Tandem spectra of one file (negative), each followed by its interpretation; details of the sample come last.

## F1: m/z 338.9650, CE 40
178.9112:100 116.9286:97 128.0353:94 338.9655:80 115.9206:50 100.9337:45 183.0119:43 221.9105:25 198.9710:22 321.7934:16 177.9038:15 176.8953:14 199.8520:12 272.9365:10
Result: Reads as inorganic or metal-containing ion. Estimated probability 0.80. Elutes at 4.8 min.

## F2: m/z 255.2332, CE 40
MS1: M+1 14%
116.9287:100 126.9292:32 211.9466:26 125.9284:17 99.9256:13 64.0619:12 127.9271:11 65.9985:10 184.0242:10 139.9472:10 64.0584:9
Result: Best ion formula, uncertain: C16H31O2-. May be an in-source fragment. Much of the strong signal is not assigned to this ion. Elutes at 4.7 min.

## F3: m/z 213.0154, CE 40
197.9921:100 213.0161:51[precursor] 79.9574:6 80.0143:5[C4H2NO-] 143.9331:4 169.1240:4 195.8626:4 161.7997:2 54.0459:2
Result: Ion C7H5N2O6-, likely [M-H]- of C7H6N2O6; structure open. Class: Phenols. Estimated probability 0.88. Elutes at 4.7 min.

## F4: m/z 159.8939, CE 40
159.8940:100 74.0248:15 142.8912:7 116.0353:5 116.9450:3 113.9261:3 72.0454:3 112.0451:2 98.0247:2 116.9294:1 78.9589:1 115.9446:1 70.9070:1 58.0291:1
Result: Unknown. Elutes at 4.7 min.

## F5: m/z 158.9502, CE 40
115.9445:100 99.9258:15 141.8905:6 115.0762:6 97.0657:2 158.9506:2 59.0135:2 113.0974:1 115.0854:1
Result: Reads as inorganic or metal-containing ion. Estimated probability 0.80. The spectrum may be mixed. Elutes at 4.8 min.

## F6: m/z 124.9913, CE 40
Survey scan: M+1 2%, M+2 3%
124.9913:100[precursor] 79.9573:58 94.9808:42[CH3O3S-] 106.9808:13[C2H3O3S-] 101.8910:2 72.0019:2
Result: Likely Isethionic acid, O=S(=O)(O)CCO (C2H6O4S, [M-H]-). Class: Organic sulfonic acids and derivatives. Estimated probability 0.88. Elutes at 4.8 min.
Possible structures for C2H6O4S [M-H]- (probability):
Isethionic acid, O=S(=O)(O)CCO (88%)
none of these (12%)

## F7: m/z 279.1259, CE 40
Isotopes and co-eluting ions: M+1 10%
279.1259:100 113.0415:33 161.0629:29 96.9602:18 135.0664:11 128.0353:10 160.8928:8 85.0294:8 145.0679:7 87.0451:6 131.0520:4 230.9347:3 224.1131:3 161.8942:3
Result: No annotation. Elutes at 4.7 min.

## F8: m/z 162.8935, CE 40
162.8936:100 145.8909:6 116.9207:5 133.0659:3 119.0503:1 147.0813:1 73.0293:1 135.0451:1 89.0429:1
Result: Unknown. The spectrum may be mixed. Elutes at 4.7 min.

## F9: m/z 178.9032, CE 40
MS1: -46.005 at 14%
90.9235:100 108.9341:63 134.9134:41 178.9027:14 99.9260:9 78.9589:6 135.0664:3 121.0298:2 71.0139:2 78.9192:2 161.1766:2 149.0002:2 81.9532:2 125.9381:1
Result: Reads as inorganic or metal-containing ion. Estimated probability 0.80. Elutes at 4.8 min.

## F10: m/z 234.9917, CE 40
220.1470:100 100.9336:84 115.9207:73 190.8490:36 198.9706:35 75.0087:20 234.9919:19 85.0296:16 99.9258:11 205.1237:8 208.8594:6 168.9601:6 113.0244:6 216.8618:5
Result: Reads as metal adduct ion. Estimated probability 0.56. The spectrum may be mixed. Elutes at 4.8 min.

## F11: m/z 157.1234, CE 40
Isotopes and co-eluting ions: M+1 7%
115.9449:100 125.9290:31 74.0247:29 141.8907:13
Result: Best ion formula, uncertain: C9H17O2-. Much of the strong signal is not assigned to this ion. Elutes at 4.7 min.

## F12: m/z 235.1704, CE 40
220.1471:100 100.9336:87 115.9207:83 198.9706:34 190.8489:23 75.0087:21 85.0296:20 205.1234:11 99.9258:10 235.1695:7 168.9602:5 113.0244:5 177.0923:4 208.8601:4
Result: Ion C15H23O2-, likely [M-H]- of C15H24O2; structure open. Much of the strong signal is not assigned to this ion. The spectrum may be mixed. Elutes at 4.8 min.

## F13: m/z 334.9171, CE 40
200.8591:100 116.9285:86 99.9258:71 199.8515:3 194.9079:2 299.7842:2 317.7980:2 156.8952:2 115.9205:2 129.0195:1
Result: Reads as inorganic or metal-containing ion. Estimated probability 0.80. Elutes at 4.7 min.

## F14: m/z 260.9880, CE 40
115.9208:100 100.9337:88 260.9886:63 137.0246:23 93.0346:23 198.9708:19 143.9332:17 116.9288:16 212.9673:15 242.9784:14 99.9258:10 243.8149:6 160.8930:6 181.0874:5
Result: Reads as inorganic or metal-containing ion. Estimated probability 0.80. Elutes at 4.7 min.

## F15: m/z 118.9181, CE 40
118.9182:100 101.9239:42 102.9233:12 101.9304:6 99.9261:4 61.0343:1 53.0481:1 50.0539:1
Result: Reads as inorganic or metal-containing ion. Estimated probability 0.80. The spectrum may be mixed. Elutes at 4.8 min.

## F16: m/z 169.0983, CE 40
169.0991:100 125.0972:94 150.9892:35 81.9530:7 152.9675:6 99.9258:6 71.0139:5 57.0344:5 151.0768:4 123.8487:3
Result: Best ion formula, uncertain: C8H13N2O2-. This scan alone may not settle the call. Elutes at 4.8 min.

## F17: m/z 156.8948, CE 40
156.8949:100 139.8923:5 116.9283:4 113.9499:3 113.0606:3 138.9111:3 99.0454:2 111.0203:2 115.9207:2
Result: Reads as inorganic or metal-containing ion. Estimated probability 0.80. The spectrum may be mixed. Elutes at 4.7 min.

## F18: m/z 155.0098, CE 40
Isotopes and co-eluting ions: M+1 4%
111.0200:100[C4H3N2O2-] 155.0103:2[precursor] 67.0302:1 111.0440:1 84.0216:1
Result: Tentatively Orotic acid, O=C(O)c1cc(O)nc(O)n1 (C5H4N2O4, [M-H]-). Class: Diazines. Estimated probability 0.56. Elutes at 4.8 min.
Possible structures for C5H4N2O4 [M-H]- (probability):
Orotic acid, O=C(O)c1cc(O)nc(O)n1 (56%)
none of these (44%)

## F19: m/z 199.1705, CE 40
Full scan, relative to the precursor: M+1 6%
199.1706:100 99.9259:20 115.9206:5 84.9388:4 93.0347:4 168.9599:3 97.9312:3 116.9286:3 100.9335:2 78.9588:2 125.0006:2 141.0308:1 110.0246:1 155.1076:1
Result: Composition C12H23O2-; not identified further. Elutes at 4.7 min.

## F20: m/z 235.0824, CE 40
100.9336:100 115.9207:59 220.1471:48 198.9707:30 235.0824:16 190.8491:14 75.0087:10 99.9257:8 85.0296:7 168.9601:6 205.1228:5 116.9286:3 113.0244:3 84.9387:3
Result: Ion C9H15O7-, likely [M-H]- of C9H16O7; structure open. Much of the strong signal is not assigned to this ion. The spectrum may be mixed. Elutes at 4.7 min.

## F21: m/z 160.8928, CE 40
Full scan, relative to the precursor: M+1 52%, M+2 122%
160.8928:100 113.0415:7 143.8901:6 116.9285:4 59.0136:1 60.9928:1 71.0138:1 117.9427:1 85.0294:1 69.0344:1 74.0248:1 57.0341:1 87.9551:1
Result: Not annotated. Elutes at 4.8 min.

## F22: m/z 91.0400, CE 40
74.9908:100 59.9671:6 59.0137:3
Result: Best ion formula, uncertain: C3H7O3-. Much of the strong signal is not assigned to this ion. The spectrum may be mixed. Elutes at 4.8 min.

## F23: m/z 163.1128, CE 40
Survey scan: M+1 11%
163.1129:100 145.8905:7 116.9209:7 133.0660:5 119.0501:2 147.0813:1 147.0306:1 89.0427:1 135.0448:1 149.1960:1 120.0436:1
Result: Ion C11H15O-, likely [M-H]- of C11H16O; structure open. Elutes at 4.7 min.

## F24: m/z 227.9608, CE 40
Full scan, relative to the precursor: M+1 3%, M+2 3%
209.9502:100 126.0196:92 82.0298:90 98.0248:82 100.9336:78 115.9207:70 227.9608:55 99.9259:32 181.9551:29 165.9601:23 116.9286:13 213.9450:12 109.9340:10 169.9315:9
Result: Reads as inorganic or metal-containing ion. Estimated probability 0.80. Elutes at 4.7 min.

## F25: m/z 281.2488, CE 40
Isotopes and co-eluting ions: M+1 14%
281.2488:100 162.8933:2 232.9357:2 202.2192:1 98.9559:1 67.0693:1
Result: Best ion formula, uncertain: C18H33O2-. Elutes at 4.7 min.

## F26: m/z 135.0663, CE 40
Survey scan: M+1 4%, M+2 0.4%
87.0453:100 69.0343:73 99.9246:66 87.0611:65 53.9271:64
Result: Ion C5H11O4-, likely [M-H]- of C5H12O4; structure open. Elutes at 4.7 min.

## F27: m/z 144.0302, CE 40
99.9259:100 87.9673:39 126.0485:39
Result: Best ion formula, uncertain: C5H6NO4-. The spectrum may be mixed. Elutes at 4.8 min.

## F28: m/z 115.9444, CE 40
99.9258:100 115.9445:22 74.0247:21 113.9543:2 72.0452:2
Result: Reads as inorganic or metal-containing ion. Estimated probability 0.65. The spectrum may be mixed. Elutes at 4.8 min.

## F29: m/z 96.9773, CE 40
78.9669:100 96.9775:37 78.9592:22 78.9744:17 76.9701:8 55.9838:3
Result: Reads as inorganic or metal-containing ion. Estimated probability 0.80. The spectrum may be mixed. Elutes at 4.8 min.

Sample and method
MS platform: Thermo Q Exactive HF-X Orbitrap
This injection: method: negative ion data-dependent MS/MS; run type: pooled QC; chromatography: HILIC; SeQuant ZIC- pHILIC (150 x 2.1mm,5um); material: Blood (serum)
Dataset: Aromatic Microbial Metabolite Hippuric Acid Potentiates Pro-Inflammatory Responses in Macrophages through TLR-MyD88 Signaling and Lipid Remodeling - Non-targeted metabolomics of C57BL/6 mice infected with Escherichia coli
